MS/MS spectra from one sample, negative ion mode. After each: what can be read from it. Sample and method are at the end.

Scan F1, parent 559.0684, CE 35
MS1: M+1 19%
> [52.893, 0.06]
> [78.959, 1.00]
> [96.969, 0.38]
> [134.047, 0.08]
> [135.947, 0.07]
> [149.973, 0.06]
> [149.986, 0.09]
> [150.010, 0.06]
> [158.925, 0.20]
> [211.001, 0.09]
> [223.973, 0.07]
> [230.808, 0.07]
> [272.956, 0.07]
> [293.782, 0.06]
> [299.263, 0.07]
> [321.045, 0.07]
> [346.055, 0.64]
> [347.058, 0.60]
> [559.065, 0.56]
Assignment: [M-H]- of C15H23N5O14P2; a weak lead is Adenosine 5'-diphosphoribose, Nc1ncnc2c1ncn2C1OC(COP(=O)(O)OP(=O)(O)OCC2OC(O)C(O)C2O)C(O)C1O or something close to it. Class: Purine nucleotides. The selected precursor is its M+1 isotope peak. Confidence 0.51. Retention time: 366 s.

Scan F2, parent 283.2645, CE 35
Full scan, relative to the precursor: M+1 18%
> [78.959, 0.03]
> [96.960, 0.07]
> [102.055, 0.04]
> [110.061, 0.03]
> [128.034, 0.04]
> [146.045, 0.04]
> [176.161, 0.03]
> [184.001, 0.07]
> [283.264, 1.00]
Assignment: Likely formula C18H36O2 ([M-H]-, ion C18H35O2-). Retention time: 363 s.

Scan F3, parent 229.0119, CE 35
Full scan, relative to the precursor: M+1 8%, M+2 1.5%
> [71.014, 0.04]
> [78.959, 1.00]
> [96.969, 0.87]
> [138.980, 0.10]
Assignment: [M-H]- of C5H11O8P; best candidate, uncertain: Ribose-5-phosphate, O=CC(O)C(O)C(O)COP(=O)(O)O. Confidence 0.59. Retention time: 364 s.
Peak assignments: m/z 138.980 C2H4O5P- (C3H6O3 lost); m/z 96.969 H2O4P-; m/z 78.959 O3P-; m/z 71.014 C3H3O2-
Possible structures for C5H11O8P [M-H]- (probability): Ribose-5-phosphate, O=CC(O)C(O)C(O)COP(=O)(O)O: 0.59; Ribose 5-phosphate, O=P(O)(O)OCC1OC(O)C(O)C1O: 0.08; something else: 0.33

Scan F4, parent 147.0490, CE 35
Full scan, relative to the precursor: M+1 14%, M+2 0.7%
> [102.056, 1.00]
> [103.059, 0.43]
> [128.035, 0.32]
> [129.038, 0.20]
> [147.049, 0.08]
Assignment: [M-H]- of C5H9NO4; best candidate, uncertain: glutamic acid, NC(CCC(=O)O)C(=O)O. The selected precursor is its M+1 isotope peak. Confidence 0.53. Retention time: 364 s.

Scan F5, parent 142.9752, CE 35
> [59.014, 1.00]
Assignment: Ion formula probably C2H4ClO5-. This ion alone may not settle the call. Confidence 0.82. The spectrum may be mixed. Retention time: 363 s.

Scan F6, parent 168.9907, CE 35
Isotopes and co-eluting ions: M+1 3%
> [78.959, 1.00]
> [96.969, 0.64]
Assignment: [M-H]- of C3H7O6P; best candidate, uncertain: Glyceraldehyde 3-phosphate, O=CC(O)COP(=O)(O)O. Confidence 0.61. Retention time: 366 s.
Peak assignments: m/z 96.969 H2O4P- (C3H4O2 lost); m/z 78.959 O3P- (C3H6O3 lost)
Possible structures for C3H7O6P [M-H]- (probability): Glyceraldehyde 3-phosphate, O=CC(O)COP(=O)(O)O: 0.61; something else: 0.39

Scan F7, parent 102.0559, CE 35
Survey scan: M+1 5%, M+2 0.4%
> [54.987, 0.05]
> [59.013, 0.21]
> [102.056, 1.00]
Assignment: Likely formula C4H9NO2 ([M-H]-, ion C4H8NO2-). This scan alone may not settle the call. Confidence 0.89. Retention time: 365 s.
Peak assignments: m/z 102.056 C4H8NO2- (precursor); m/z 59.013 C2H3O2- (C2H5N lost)
Possible structures for C4H9NO2 [M-H]- (probability): 3-Aminobutanoic acid, CC(N)CC(=O)O: 0.25; Dimethylglycine, CN(C)CC(=O)O: 0.04; N-methyl-beta-alanine, CNCCC(=O)O: 0.03; N-Ethylglycine, CCNCC(=O)O: 0.03; something else: 0.65

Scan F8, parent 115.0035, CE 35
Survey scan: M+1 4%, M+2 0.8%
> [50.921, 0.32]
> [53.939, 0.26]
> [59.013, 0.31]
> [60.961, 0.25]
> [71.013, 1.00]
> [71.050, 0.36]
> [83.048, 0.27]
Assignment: Composition C4H3O4-; not identified further. This scan alone may not settle the call. Much of the strong signal is not assigned to this ion. Retention time: 363 s.

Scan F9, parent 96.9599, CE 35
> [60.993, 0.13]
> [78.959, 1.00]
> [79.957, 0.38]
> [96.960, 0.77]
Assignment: Likely inorganic or metal-containing ion. This scan alone may not settle the call. Confidence 0.78. The spectrum may be mixed. Retention time: 364 s.

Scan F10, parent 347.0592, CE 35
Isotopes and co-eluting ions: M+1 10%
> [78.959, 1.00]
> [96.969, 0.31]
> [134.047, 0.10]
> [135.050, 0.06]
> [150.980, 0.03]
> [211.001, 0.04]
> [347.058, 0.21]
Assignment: Likely adenosine 5'-monophosphate, Nc1ncnc2c1ncn2C1OC(COP(=O)(O)O)C(O)C1O (C10H14N5O7P, [M-H]-). Class: Purine nucleotides. The selected precursor is its M+1 isotope peak. Confidence 0.80. Retention time: 362 s.

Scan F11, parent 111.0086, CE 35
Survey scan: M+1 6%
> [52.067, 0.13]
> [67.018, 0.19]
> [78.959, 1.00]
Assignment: Composition C5H3O3-; not identified further. This scan alone may not settle the call. Much of the strong signal is not assigned to this ion. Retention time: 366 s.

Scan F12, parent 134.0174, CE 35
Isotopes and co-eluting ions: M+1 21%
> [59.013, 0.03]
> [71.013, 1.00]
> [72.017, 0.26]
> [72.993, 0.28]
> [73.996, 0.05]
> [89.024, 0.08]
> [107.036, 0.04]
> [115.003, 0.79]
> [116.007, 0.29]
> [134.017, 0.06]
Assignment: Likely Malic acid, O=C(O)CC(O)C(=O)O (C4H6O5, [M-H]-). The selected precursor is its M+1 isotope peak. Confidence 0.77. Retention time: 365 s.

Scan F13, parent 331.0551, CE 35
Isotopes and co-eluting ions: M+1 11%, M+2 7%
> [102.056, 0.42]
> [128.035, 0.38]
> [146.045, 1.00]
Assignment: Ion formula probably C8H16N2O10P-. This ion alone may not settle the call. Confidence 0.81. Retention time: 364 s.
Peak assignments: m/z 146.045 C5H8NO4-; m/z 128.035 C5H6NO3-; m/z 102.056 C4H8NO2-

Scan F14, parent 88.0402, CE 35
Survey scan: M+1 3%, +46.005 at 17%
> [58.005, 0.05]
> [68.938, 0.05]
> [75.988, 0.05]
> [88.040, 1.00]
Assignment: Ion formula probably C3H6NO2-. May be an in-source fragment. Retention time: 366 s.

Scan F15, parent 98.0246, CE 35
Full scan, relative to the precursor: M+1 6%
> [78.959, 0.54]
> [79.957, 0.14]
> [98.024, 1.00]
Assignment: Composition C4H4NO2-; not identified further. May be an in-source fragment. Retention time: 366 s.

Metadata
Species: Vibrio cholerae
Acquired on: Thermo Fusion Orbitrap
Study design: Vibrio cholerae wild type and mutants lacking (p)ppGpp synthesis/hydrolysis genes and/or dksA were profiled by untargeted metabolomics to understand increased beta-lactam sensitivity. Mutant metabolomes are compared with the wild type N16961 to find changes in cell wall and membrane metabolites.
Material: bacterial cells
Strain: N16961 background
Genotype: wild type
Method: hilic neg
This injection: sample source: Bacterial origin
Dataset: (p)ppGpp and DksA play crucial role in reducing the efficacy of -lactam antibiotics by modulating bacterial membrane permeability
